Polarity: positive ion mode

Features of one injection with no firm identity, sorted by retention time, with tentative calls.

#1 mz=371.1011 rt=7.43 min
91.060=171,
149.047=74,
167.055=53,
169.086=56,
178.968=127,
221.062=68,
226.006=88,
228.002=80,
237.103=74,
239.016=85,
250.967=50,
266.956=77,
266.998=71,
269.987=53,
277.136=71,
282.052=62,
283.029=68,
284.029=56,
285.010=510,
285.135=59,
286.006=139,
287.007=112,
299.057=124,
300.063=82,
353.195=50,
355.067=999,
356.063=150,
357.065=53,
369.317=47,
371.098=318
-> Likely siloxane background ion. Confidence 0.95.

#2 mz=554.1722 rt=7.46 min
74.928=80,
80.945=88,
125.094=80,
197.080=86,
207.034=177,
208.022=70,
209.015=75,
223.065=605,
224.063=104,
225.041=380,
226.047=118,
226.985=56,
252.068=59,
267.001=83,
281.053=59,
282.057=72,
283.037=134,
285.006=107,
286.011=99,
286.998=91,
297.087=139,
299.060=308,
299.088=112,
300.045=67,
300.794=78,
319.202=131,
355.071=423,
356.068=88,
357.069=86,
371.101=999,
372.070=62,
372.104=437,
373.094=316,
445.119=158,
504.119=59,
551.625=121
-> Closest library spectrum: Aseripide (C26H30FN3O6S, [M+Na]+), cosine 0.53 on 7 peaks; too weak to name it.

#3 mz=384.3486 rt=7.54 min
81.069=72 "C6H9+",
85.098=65,
107.085=79 "C8H11+",
111.119=118,
121.063=69,
121.104=75,
148.082=52,
163.156=102,
184.172=62,
191.181=85,
197.183=105,
213.087=72,
271.170=95,
279.271=65,
321.326=102,
322.326=95,
324.262=62,
324.355=62,
336.659=56,
338.341=999 "C22H44NO+",
339.351=144,
341.180=59,
368.364=69,
368.393=111,
382.342=82
-> Ion formula probably C23H46NO3+. This scan alone may not settle the call. Confidence 0.81.

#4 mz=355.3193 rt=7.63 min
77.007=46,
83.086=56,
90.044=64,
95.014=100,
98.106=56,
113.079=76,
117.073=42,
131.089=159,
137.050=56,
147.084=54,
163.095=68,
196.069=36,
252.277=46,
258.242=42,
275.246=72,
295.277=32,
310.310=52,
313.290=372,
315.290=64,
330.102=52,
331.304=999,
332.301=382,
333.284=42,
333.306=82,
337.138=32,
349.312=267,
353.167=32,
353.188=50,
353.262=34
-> Ion formula probably C22H43O3+. This scan alone may not settle the call. Some main peaks are unassigned, so the spectrum may be mixed.

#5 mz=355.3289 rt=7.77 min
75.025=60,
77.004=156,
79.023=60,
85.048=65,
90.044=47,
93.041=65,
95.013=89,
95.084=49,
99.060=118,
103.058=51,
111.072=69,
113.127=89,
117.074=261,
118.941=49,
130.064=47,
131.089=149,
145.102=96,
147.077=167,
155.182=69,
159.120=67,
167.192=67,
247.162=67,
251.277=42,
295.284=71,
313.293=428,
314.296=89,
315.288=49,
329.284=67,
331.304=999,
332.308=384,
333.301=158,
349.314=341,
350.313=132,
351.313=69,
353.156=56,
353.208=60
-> Low-mass fragments fit 147.077 C5H11N2O3+, 145.102 C11H13+, 95.013 C5H3O2+.

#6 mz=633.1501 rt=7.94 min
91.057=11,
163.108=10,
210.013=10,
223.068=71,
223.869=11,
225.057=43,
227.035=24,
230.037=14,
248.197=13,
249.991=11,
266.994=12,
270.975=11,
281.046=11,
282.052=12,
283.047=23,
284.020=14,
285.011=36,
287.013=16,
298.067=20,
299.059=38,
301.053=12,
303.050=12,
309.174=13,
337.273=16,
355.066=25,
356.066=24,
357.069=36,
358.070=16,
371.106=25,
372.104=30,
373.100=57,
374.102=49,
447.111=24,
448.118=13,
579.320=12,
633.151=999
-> Low-mass fragments fit 163.108 C6H15N2O3+. Candidate ion formulas, none certain: C35H25N2O10+ 0.14.

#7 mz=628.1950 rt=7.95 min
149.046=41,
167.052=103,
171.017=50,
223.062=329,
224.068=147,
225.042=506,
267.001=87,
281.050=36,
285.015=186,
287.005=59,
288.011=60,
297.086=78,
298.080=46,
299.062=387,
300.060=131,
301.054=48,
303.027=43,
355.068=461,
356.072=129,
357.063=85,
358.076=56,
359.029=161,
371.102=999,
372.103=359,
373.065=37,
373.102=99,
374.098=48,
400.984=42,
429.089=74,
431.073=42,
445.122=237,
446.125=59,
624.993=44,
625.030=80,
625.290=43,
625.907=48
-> Likely siloxane background ion. Confidence 0.95.

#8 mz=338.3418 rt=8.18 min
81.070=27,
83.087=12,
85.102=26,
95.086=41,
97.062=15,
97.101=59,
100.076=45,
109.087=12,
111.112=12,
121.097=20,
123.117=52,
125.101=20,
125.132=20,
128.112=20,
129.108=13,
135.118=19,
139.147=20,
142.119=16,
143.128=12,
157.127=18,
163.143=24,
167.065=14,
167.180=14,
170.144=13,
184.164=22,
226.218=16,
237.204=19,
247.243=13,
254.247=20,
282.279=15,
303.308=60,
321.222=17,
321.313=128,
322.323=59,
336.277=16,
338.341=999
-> Ion formula C22H44NO+; adduct and structure open.
